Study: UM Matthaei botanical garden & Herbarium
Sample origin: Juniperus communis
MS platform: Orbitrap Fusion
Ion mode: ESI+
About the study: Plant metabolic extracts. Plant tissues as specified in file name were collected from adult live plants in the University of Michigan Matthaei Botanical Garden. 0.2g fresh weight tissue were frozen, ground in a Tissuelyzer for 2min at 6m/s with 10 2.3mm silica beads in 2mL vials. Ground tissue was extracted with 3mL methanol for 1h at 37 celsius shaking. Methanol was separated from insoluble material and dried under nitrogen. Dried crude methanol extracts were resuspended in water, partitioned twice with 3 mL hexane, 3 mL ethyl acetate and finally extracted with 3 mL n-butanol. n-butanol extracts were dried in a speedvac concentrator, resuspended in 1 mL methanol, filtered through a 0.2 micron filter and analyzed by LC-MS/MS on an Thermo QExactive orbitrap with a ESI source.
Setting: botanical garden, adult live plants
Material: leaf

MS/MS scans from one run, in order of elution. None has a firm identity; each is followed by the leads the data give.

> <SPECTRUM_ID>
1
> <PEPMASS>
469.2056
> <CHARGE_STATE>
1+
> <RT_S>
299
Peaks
101.9304:8
127.0394:10 <C6H7O3+>
173.2220:8
175.1130:11
199.7756:9
208.9168:9
333.0799:121 <C11H18NaO10+>
335.0949:221 <C11H20NaO10+>
447.5392:11
469.2047:1000 <C21H34NaO10+ precursor>
Best ion formula, uncertain: C21H34NaO10+. Confidence 0.74.

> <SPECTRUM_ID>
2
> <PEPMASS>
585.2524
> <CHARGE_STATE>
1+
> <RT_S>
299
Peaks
51.9290:14
172.0738:18
352.2137:16
423.1996:210 <C20H32NaO8+>
585.2540:1000 <C26H42NaO13+ precursor>
Best ion formula, uncertain: C26H42NaO13+. A better scan would help confirm this. Confidence 0.72.

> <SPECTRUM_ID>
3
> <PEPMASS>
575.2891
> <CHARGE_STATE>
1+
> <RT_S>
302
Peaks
170.9314:23
315.1334:33
408.1920:881 <C23H26N3O4+>
438.2025:1000 <C24H28N3O5+>
545.2770:253 <C31H37N4O5+ loss of CH2O>
575.2858:788 <C32H39N4O6+ precursor>
Best ion formula, uncertain: C32H39N4O6+. Confidence 0.63.

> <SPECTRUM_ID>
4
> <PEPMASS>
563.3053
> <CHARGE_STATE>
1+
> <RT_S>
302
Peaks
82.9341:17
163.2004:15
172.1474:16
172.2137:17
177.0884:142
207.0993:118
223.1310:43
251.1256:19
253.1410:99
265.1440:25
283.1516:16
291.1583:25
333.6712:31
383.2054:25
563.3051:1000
Ion formula C27H47O12+; adduct and structure open. A better scan would help confirm this.

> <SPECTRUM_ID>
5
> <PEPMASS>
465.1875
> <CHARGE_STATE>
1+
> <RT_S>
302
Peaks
124.0760:99 <C7H10NO+>
126.0917:39
134.0602:286 <C8H8NO+>
138.0915:71 <C8H12NO+>
160.0393:30
178.0500:417 <C9H8NO3+>
180.1020:53 <C10H14NO2+>
192.1019:21
216.1021:39
234.1125:21
252.1231:66 <C13H18NO4+>
270.1337:156 <C13H20NO5+>
285.1235:127 <C16H17N2O3+>
288.1443:1000 <C13H22NO6+>
303.0501:76 <C15H11O7+>
369.1440:25
429.1660:99 <C22H25N2O7+ loss of 2 H2O>
447.1765:188 <C22H27N2O8+ loss of H2O>
465.1870:419 <C22H29N2O9+ precursor>
C22H29N2O9+; most likely C22H28N2O9 as [M+H]+. No structure assigned. A better scan would help confirm this. Confidence 0.73.

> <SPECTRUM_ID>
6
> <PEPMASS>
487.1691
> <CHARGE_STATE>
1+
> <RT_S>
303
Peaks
109.1009:11
137.0599:15
165.0536:10
200.0319:103 <C9H7NNaO3+>
242.2182:10
251.2072:12
292.1145:47 <C13H19NNaO5+>
307.1549:16
310.1266:466 <C13H21NNaO6+>
443.1798:177 <C21H28N2NaO7+ loss of CO2>
446.2088:35
469.1583:144 <C22H26N2NaO8+ loss of H2O>
487.1685:1000 <C22H28N2NaO9+ precursor>
C22H28N2NaO9+; most likely C22H28N2O9 as [M+Na]+. No structure assigned. Confidence 0.88.

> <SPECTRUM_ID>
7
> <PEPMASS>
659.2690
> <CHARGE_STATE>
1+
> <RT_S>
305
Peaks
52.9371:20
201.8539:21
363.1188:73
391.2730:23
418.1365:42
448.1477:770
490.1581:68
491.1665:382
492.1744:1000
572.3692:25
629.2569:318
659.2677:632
Best ion formula, uncertain: C35H39N4O9+. A better scan would help confirm this.

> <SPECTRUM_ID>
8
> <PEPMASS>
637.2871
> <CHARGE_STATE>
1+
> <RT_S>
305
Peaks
140.0708:40 <C7H10NO2+>
164.0707:374 <C9H10NO2+>
181.0972:269 <C9H13N2O2+>
191.0816:166 <C10H11N2O2+>
245.0921:42 <C13H13N2O3+>
248.0919:93 <C13H14NO4+>
261.0870:55 <C13H13N2O4+>
263.1028:159 <C13H15N2O4+>
272.0920:80 <C15H14NO4+>
277.1180:36
287.1029:133 <C15H15N2O4+>
289.0819:83 <C14H13N2O5+>
290.1031:39
301.1181:41 <C16H17N2O4+>
305.1133:1000 <C15H17N2O5+>
307.1291:140 <C15H19N2O5+>
313.0818:45 <C16H13N2O5+>
319.1289:59 <C16H19N2O5+>
331.0926:51 <C16H15N2O6+>
333.1085:95 <C16H17N2O6+>
398.1689:127
408.1984:40 <C16H30N3O9+>
420.1897:35
424.1865:87 <C23H26N3O5+>
426.2060:437 <C28H28NO3+>
438.2026:143 <C24H28N3O5+>
444.2130:314 <C23H30N3O6+>
450.1630:170 <C21H26N2O9+•>
452.1818:463 <C24H26N3O6+>
468.1753:264 <C24H26N3O7+>
470.1925:379 <C24H28N3O7+>
543.2611:65
571.2562:104 <C32H35N4O6+ loss of CH6O3>
589.2663:595 <C32H37N4O7+ loss of CH4O2>
607.2767:342 <C32H39N4O8+ loss of CH2O>
619.2762:66 <C33H39N4O8+ loss of H2O>
Best ion formula, uncertain: C33H41N4O9+. A better scan would help confirm this. Confidence 0.77.
